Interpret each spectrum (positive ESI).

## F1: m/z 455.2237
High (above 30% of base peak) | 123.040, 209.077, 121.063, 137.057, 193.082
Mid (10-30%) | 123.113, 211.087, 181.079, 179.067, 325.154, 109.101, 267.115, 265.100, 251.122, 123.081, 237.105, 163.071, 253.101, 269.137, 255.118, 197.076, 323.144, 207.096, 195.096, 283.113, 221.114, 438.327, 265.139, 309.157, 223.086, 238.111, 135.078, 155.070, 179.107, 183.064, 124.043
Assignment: Tentative composition C21H36NaO9+. The call may need more than this one scan. Estimated probability 0.61. It comes off at 8.8 min.
Peaks:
- 109.101 C8H13+
- 123.040 C5H8NaO2+
- 135.078 C7H12NaO+
- 155.070 C8H11O3+
- 163.071 C8H12NaO2+
- 179.067 C8H12NaO3+
- 179.107 C11H15O2+
- 183.064 C9H11O4+
- 193.082 C9H14NaO3+
- 195.096 C9H16NaO3+
- 197.076 C8H14NaO4+
- 207.096 C10H16NaO3+
- 209.077 C9H14NaO4+
- 251.122 C12H20NaO4+
- 253.101 C11H18NaO5+
- 269.137 C14H21O5+ (C7H15NaO4 lost)
- 323.144 C15H24NaO6+ (C6H12O3 lost)

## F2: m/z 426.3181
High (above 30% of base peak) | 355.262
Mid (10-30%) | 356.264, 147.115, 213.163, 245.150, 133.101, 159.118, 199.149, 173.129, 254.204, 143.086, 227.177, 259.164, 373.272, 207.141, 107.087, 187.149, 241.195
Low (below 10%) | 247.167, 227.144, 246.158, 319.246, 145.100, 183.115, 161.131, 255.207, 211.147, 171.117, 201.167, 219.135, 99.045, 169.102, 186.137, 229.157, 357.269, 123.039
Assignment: Likely cholic acid, CC(CCC(=O)O)C1CCC2C3C(O)CC4CC(O)CCC4(C)C3CC(O)C12C or a close isomer (C24H40O5, [M+NH4]+). This scan alone may not settle the call. Estimated probability 0.83. It comes off at 5.4 min.
Ranked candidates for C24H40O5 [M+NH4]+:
- cholic acid, CC(CCC(=O)O)C1CCC2C3C(O)CC4CC(O)CCC4(C)C3CC(O)C12C 0.35
- Muricholic acid, CC(CCC(=O)O)C1CCC2C3C(O)C(O)C4CC(O)CCC4(C)C3CCC12C 0.08
- avicholic acid, CC(CCC(=O)O)C1C(O)CC2C3C(O)CC4CC(O)CCC4(C)C3CCC21C 0.04
- CC(CCC(=O)O)C1CC2C3C(O)CC4CC(O)CCC4(C)C3CC(O)C2(C)C1 0.04
- 1,3,12-Trihydroxycholan-24-oic acid, CC(CCC(=O)O)C1CCC2C3CCC4CC(O)CC(O)C4(C)C3CC(O)C12C 0.04
- other 0.45
Peaks:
- 133.101 C10H13+
- 145.100 C11H13+
- 147.115 C11H15+
- 161.131 C12H17+
- 183.115 C14H15+
- 211.147 C16H19+
- 213.163 C16H21+
- 219.135 C14H19O2+
- 227.177 C17H23+ (C7H21NO5 lost)
- 229.157 C16H21O+ (C8H23NO4 lost)
- 319.246 C17H35O5+ (C7H9N lost)
- 355.262 C24H35O2+ (H9NO3 lost)
- 373.272 C24H37O3+ (2 H2O + NH3 lost)

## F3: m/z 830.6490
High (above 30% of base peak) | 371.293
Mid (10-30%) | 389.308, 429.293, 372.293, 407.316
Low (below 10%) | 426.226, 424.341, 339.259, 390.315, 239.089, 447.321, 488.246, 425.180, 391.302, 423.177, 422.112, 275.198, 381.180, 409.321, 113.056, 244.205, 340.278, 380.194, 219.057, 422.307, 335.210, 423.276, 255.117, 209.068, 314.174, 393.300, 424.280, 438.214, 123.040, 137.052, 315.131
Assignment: Tentative composition C50H88NO8+. Another ion of the same compound would help confirm this. Estimated probability 0.74. It comes off at 7.3 min.
Peaks:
- 239.089 C12H15O5+
- 371.293 C25H39O2+
- 391.302 C21H43O6+
- 424.341 C25H46NO4+
- 426.226 C25H32NO5+
- 429.293 C27H41O4+
- 447.321 C31H43O2+

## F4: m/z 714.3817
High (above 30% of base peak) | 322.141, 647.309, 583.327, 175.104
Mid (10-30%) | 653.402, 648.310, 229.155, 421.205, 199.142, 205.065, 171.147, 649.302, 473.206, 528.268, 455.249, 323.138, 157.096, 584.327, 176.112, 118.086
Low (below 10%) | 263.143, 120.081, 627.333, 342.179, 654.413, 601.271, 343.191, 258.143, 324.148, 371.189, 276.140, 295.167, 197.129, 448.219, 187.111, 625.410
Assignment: Low-mass fragments fit 118.086 C5H12NO2+. It comes off at 4.3 min.

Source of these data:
Source: Mus musculus
Instrument: maXis
Preparation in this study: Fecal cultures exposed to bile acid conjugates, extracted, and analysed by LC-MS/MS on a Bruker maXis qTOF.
Method: LC-MS maXis
Dose: 50 uM
Material: fecal culture
Treatment: Leu-conjugated bile acid
Data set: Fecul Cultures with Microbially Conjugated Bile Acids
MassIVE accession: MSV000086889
